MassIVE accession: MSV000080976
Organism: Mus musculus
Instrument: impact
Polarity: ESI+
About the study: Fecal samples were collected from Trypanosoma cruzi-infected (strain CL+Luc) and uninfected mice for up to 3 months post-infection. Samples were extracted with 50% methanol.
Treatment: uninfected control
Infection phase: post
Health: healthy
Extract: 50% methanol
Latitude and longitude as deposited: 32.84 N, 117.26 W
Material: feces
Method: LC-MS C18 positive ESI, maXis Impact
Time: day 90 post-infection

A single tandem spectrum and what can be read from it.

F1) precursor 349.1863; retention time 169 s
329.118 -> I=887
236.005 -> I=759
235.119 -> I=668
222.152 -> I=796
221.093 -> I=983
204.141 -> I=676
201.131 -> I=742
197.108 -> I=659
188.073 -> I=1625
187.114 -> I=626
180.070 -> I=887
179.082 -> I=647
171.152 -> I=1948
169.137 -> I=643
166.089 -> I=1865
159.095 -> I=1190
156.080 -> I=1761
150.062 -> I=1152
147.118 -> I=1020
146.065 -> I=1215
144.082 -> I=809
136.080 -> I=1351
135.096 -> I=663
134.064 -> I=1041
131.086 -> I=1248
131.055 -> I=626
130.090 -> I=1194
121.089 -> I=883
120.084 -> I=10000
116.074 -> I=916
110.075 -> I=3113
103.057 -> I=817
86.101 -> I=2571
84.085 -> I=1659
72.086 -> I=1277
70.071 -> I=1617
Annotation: No confident match or formula.
